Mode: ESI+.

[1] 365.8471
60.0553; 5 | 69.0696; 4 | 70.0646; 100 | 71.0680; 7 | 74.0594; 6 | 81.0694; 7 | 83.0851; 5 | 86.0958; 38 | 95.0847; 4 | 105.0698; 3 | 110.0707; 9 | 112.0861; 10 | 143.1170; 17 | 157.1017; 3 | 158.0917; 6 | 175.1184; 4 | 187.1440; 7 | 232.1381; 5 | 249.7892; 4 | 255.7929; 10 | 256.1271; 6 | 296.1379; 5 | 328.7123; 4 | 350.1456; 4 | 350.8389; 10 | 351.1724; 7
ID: Low-mass fragments fit 158.0917 C6H12N3O2+, 143.1170 C7H15N2O+, 112.0861 C5H10N3+, 110.0707 C5H8N3+, 86.0958 C5H12N+, 81.0694 C6H9+, 74.0594 C3H8NO+, 70.0646 C4H8N+. Possible markers: 86.0958 (leucine or isoleucine immonium), 70.0646 (proline immonium). Formula: undetermined. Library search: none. Elutes at 521 s.

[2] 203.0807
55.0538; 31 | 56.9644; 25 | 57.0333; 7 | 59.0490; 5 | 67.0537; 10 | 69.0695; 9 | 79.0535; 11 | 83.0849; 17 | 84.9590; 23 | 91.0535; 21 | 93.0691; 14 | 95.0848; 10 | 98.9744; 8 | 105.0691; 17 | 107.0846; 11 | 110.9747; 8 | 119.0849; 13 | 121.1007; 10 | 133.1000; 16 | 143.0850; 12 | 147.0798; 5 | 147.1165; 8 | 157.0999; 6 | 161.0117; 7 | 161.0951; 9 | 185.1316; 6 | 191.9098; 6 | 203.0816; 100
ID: Low-mass fragments fit 121.1007 C9H13+, 119.0849 C9H11+, 107.0846 C8H11+, 105.0691 C8H9+, 95.0848 C7H11+, 93.0691 C7H9+, 91.0535 C7H7+, 83.0849 C6H11+, 79.0535 C6H7+, 69.0695 C5H9+, 67.0537 C5H7+, 59.0490 C3H7O+, 57.0333 C3H5O+, 55.0538 C4H7+. Possible markers: 91.0535 (benzyl or tropylium). Formula: undetermined. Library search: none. Elutes at 533 s.

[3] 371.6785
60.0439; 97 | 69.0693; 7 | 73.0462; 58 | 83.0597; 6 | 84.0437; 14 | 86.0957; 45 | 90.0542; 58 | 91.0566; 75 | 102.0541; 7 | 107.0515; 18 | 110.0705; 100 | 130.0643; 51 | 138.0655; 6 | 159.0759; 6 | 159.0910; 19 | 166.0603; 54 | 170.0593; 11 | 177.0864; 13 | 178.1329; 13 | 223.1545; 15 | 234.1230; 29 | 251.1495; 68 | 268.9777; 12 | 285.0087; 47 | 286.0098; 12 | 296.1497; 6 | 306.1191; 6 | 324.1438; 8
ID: Low-mass fragments fit 159.0910 C10H11N2+, 138.0655 C6H8N3O+, 130.0643 C9H8N+, 110.0705 C5H8N3+, 102.0541 C4H8NO2+, 90.0542 C3H8NO2+, 86.0957 C5H12N+, 84.0437 C4H6NO+, 83.0597 C4H7N2+, 69.0693 C5H9+, 60.0439 C2H6NO+. Possible markers: 159.0910 (tryptophan immonium), 130.0643 (indole methylene), 110.0705 (histidine immonium). Formula: undetermined. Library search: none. Elutes at 536 s.

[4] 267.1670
55.0538; 21 = C4H7+ | 56.9645; 13 | 57.0694; 60 = C4H9+ | 67.0537; 28 = C5H7+ | 69.0693; 22 = C5H9+ | 71.0483; 7 = C4H7O+ | 71.0849; 25 = C5H11+ | 81.0691; 35 = C6H9+ | 83.0849; 19 = C6H11+ | 84.9588; 31 | 85.1006; 13 = C6H13+ | 95.0847; 38 = C7H11+ | 97.1007; 10 = C7H13+ | 98.9749; 9 | 109.1005; 10 = C8H13+ | 146.1135; 7 | 154.0827; 64 = C6H13NNaO2+ | 209.0777; 7 | 267.1666; 100 = precursor
ID: Tentatively Leucylleucine, CC(C)CC(N)C(=O)NC(CC(C)C)C(=O)O or a related isomer (C12H24N2O3, [M+Na]+). Likely class: Carboxylic acids and derivatives. Another ion of the same compound would help confirm this. Elutes at 537 s.

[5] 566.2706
86.0960; 7 = C5H12N+ | 110.0707; 51 = C5H8N3+ | 130.0648; 4 | 138.0657; 3 | 159.0909; 6 = C10H11N2+ | 165.0767; 3 | 166.0605; 56 = C7H8N3O2+ | 170.0593; 3 | 178.1331; 7 = C10H16N3+ | 190.1339; 2 | 195.0868; 3 | 223.1546; 17 = C11H19N4O+ | 234.1229; 31 = C12H16N3O2+ | 250.1650; 4 | 251.1493; 100 = C12H19N4O2+ | 288.1063; 3 | 290.1607; 5 | 296.1484; 5 = C16H18N5O+ | 299.1010; 3 | 306.1192; 16 = C15H18N2O5+• | 308.1705; 2 | 324.1428; 9 | 435.1750; 5 = C22H23N6O4+ | 437.2268; 26 = C23H29N6O3+ | 453.1866; 6 | 481.1804; 7 = C23H25N6O6+ loss of C5H11N | 566.2700; 4 = precursor
ID: Best ion formula, uncertain: C28H36N7O6+. Elutes at 538 s.

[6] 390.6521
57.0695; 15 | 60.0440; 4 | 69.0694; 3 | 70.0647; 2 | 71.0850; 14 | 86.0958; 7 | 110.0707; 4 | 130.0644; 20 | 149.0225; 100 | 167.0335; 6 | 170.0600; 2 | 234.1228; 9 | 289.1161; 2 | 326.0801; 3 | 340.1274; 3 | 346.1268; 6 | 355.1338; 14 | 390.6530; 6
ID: Low-mass fragments fit 130.0644 C9H8N+, 86.0958 C5H12N+, 71.0850 C5H11+, 57.0695 C4H9+. Possible markers: 130.0644 (indole methylene). Formula: undetermined. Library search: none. Elutes at 539 s.

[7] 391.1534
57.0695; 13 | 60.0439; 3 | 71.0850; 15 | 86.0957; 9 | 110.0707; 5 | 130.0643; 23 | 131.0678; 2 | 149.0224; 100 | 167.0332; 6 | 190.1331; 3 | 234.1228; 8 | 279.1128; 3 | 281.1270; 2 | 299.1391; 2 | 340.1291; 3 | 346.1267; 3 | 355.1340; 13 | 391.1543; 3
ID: Low-mass fragments fit 130.0643 C9H8N+, 86.0957 C5H12N+, 71.0850 C5H11+, 57.0695 C4H9+. Possible markers: 130.0643 (indole methylene). Formula: undetermined. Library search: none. Elutes at 540 s.

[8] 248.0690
56.9644; 7 | 82.0520; 11 | 84.9590; 40 | 110.0833; 13 | 116.9853; 5 | 121.0310; 100 = C4H9O2S+ (*CCS(=O)(=O)CC) | 121.0996; 8 | 128.0447; 38 = C4H6N3O2+ (*n1c([N+](=O)[O-])cnc1C) | 220.9077; 5 | 230.1363; 6 | 248.0688; 49 = precursor
ID: Likely tinidazole, CCS(=O)(=O)CCn1c([N+](=O)[O-])cnc1C (C8H13N3O4S, [M+H]+). Likely class: Azoles. Elutes at 544 s.
Chance of each structure for C8H13N3O4S [M+H]+: tinidazole, CCS(=O)(=O)CCn1c([N+](=O)[O-])cnc1C, p=0.88; not listed, p=0.12

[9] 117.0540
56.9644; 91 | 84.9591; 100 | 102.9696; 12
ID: Best ion formula, uncertain: C5H9O3+. The call may need more than this one scan. Much of the strong signal is not assigned to this ion. Elutes at 544 s.

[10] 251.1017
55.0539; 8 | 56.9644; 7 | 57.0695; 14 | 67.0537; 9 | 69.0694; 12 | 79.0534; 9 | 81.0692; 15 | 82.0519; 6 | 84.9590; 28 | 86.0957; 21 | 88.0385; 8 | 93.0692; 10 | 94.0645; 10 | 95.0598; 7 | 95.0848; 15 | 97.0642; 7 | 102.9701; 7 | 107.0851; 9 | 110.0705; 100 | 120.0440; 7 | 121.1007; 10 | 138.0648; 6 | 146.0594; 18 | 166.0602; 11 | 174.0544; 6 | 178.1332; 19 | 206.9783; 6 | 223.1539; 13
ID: The ion is C12H15N2O4+. A better scan would help confirm this. Much of the strong signal is not assigned to this ion. Elutes at 545 s.

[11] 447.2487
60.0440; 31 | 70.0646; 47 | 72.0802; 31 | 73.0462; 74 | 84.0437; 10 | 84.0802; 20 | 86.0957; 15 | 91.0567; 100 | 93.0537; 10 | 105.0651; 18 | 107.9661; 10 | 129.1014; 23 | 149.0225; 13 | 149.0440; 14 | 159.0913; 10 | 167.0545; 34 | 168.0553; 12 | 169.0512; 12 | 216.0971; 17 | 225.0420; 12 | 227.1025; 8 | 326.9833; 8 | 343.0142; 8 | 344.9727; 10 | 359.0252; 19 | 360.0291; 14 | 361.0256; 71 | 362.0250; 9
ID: Low-mass fragments fit 129.1014 C6H13N2O+, 105.0651 C3H9N2O2+, 93.0537 C3H9O3+, 86.0957 C5H12N+, 84.0802 C5H10N+, 84.0437 C4H6NO+, 72.0802 C4H10N+, 70.0646 C4H8N+, 60.0440 C2H6NO+. Possible markers: 86.0957 (leucine or isoleucine immonium), 84.0802 (lysine or pipecolate immonium), 70.0646 (proline immonium). Formula: undetermined. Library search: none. Elutes at 547 s.

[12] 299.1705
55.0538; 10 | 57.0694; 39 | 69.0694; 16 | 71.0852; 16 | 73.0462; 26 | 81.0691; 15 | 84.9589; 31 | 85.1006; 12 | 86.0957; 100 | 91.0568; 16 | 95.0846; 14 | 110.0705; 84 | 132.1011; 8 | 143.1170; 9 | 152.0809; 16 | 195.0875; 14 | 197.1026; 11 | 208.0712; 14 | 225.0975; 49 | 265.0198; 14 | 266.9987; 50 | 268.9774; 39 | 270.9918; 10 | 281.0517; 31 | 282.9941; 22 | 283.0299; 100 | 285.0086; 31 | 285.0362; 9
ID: Low-mass fragments fit 152.0809 C7H10N3O+, 143.1170 C7H15N2O+, 132.1011 C6H14NO2+, 110.0705 C5H8N3+, 95.0846 C7H11+, 86.0957 C5H12N+, 85.1006 C6H13+, 81.0691 C6H9+, 71.0852 C5H11+, 69.0694 C5H9+, 57.0694 C4H9+, 55.0538 C4H7+. Possible markers: 110.0705 (histidine immonium), 86.0957 (leucine or isoleucine immonium). Formula: undetermined. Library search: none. Elutes at 552 s.

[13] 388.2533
73.0462; 5 | 89.0590; 100 = C4H9O2+ (*CCOCCO) | 91.0567; 7 | 107.9660; 3 | 133.0851; 44 = C6H13O3+ (*CCOCCOCCO) | 177.1111; 13 = C8H17O4+ (*CCOCCOCCOCCO) | 286.0067; 3 | 356.0678; 6 | 371.2262; 3
ID: Likely Octaethylene glycol, OCCOCCOCCOCCOCCOCCOCCOCCO (C16H34O9, [M+NH4]+). Likely class: Organooxygen compounds. Elutes at 553 s.
Chance of each structure for C16H34O9 [M+NH4]+: Octaethylene glycol, OCCOCCOCCOCCOCCOCCOCCOCCO, p=0.90; not listed, p=0.10

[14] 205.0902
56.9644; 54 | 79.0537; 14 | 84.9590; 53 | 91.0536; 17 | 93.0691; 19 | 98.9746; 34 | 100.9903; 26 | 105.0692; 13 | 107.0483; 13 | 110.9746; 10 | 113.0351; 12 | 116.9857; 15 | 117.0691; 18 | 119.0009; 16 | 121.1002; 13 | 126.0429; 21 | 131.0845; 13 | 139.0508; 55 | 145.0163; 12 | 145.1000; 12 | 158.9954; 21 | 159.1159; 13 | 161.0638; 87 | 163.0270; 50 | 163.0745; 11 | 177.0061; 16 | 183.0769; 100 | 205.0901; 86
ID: Low-mass fragments fit 159.1159 C12H15+, 145.1000 C11H13+, 131.0845 C10H11+. Formula: undetermined. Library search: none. Elutes at 553 s.

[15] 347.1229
67.0538; 6 = C5H7+ | 92.0487; 9 = C6H6N+ | 120.0441; 9 = C7H6NO+ | 138.0541; 27 = C7H8NO2+ | 164.0697; 14 = C9H10NO2+ | 166.0490; 34 = C8H8NO3+ | 182.0804; 22 = C9H12NO3+ | 198.0905; 13 = C13H12NO+ | 212.1069; 9 | 226.0856; 39 = C14H12NO2+ | 227.0793; 9 = C13H11N2O2+ | 240.1011; 12 = C15H14NO2+ | 241.0962; 54 = C14H13N2O2+ | 255.1119; 10 = C15H15N2O2+ loss of C2H4O4 | 256.0955; 8 = C15H14NO3+ loss of C2H5NO3 | 259.1067; 10 = C14H15N2O3+ loss of C3H4O3 | 267.1122; 9 | 268.0956; 22 = C16H14NO3+ loss of CH5NO3 | 269.0907; 22 = C15H13N2O3+ loss of C2H6O3 | 283.1064; 19 = C16H15N2O3+ loss of CH2O2 + H2O | 284.0908; 9 = C16H14NO4+ loss of CH5NO2 | 286.1061; 14 = C16H16NO4+ loss of CH3NO2 | 287.1016; 50 = C15H15N2O4+ loss of C2H4O2 | 301.1172; 45 = C16H17N2O4+ loss of CH2O2 | 311.1025; 11 | 319.1281; 19 | 329.1110; 8 = C17H17N2O5+ loss of H2O | 347.1227; 100 = precursor
ID: Ion C17H19N2O6+, likely [M+H]+ of C17H18N2O6; structure open. Elutes at 561 s.

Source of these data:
Organism or sample type: Homo sapiens
Mass spectrometer: Orbitrap Fusion Lumos
Study design: Reference plasma materials (RM 8231 Frozen Human Plasma Suite and SRM 1950) were analysed by LC-MS metabolomics for quality assurance. The suite has several plasma materials measured in replicate, with experimental blanks.
Material: plasma (NIST RM 8231 suite)
Method: C18 HSS T3, positive mode
Extract: cold ethanol protein precipitation
Group: suite 3 material C
Title: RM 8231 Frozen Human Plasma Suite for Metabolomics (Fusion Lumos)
